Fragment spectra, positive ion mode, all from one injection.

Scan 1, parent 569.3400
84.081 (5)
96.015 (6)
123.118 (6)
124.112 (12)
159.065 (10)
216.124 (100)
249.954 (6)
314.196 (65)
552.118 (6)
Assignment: By mass alone: 124.112 C8H14N+, 123.118 C9H15+, 84.081 C5H10N+. RT = 4.5 min

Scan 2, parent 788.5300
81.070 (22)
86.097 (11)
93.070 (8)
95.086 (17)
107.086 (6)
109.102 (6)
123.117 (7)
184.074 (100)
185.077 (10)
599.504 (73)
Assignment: By mass alone: 123.117 C9H15+, 109.102 C8H13+, 107.086 C8H11+, 95.086 C7H11+, 93.070 C7H9+, 86.097 C5H12N+, 81.070 C6H9+. RT = 5.1 min

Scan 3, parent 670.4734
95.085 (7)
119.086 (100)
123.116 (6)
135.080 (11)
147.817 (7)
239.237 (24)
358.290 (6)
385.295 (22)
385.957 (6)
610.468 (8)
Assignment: By mass alone: 123.116 C9H15+, 119.086 C9H11+, 95.085 C7H11+. Candidate ion formulas, none certain: C37H68NO7S+ 0.12. RT = 6.2 min

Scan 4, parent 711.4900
81.070 (30) <C6H9+>
95.085 (33) <C7H11+>
109.101 (7) <C8H13+>
134.981 (33) <CH5NaO4P+>
135.117 (7) <C10H15+>
137.132 (7) <C10H17+>
408.813 (8)
577.515 (12) <C35H70NaO4+>
599.502 (100) <C37H68NaO4+>
711.489 (8) <C38H73NaO8P+ precursor>
Assignment: C38H73NaO8P+; most likely C38H73O8P as [M+Na]+. No structure assigned. RT = 6.2 min.
Structure candidates for C38H73O8P [M+Na]+, most likely first: CCCCCCCCC=CCCCCCCCC(=O)OC(COC(=O)CCCCCCCCCCCCCCC)COP(=O)(O)OC (22%); CCCCCCCCC=CCCCCCCCCCC(=O)OC(COC(=O)CCCCCCCCCCCCC)COP(=O)(O)OC (6%); CCCCCCCCCC=CCCCCCCCC(=O)OC(COC(=O)CCCCCCCCCCCCCC)COP(=O)(O)OC (6%); CCCCCCCCC=CCCCCCCCCCCCC(=O)OC(COC(=O)CCCCCCCCCCC)COP(=O)(O)OC (5%); CCCCCCC=CCCCCCCCC(=O)OC(COC(=O)CCCCCCCCCCCCCCCCC)COP(=O)(O)OC (4%); none of these (57%)

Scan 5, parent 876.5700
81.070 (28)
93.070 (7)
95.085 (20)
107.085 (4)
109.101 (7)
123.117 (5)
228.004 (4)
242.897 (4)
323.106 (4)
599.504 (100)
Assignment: By mass alone: 123.117 C9H15+, 109.101 C8H13+, 95.085 C7H11+, 93.070 C7H9+, 81.070 C6H9+. RT = 5.0 min

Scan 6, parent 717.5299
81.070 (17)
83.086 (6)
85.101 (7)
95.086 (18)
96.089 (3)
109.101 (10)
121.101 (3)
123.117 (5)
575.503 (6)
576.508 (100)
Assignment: Best ion formula, uncertain: C39H75NO8P+. The selected precursor is its M+1 isotope peak. RT = 7.7 min

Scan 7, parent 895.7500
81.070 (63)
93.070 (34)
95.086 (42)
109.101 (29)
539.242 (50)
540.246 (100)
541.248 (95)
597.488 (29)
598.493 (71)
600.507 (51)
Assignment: By mass alone: 109.101 C8H13+, 95.086 C7H11+, 93.070 C7H9+, 81.070 C6H9+. RT = 6.9 min

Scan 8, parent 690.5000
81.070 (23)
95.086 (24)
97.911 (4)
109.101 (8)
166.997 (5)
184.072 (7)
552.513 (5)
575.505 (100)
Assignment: By mass alone: 109.101 C8H13+, 95.086 C7H11+, 81.070 C6H9+. RT = 4.9 min

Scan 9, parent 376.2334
81.070 (4) <C6H9+>
88.994 (4)
102.091 (100) <C5H12NO+>
123.117 (23) <C9H15+>
238.778 (4)
361.030 (4)
376.232 (58) <C18H34NO7+ precursor>
Assignment: Best ion formula, uncertain: C18H34NO7+. RT = 1.6 min

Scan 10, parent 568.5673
81.070 (17) <C6H9+>
95.086 (12) <C7H11+>
102.091 (16) <C5H12NO+>
123.117 (16) <C9H15+>
266.284 (31) <C18H36N+>
284.294 (86) <C18H38NO+>
302.305 (8) <C18H40NO2+>
311.294 (28) <C20H39O2+>
368.353 (49) <C23H46NO2+>
550.556 (100) <C36H72NO2+ (H2O lost)>
Assignment: C36H74NO3+; most likely C36H73NO3 as [M+H]+. No structure assigned. RT = 5.7 min

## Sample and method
Instrument: Q-Exactive
Run type: blank
Dataset: Corn Time Laps II
Keywords: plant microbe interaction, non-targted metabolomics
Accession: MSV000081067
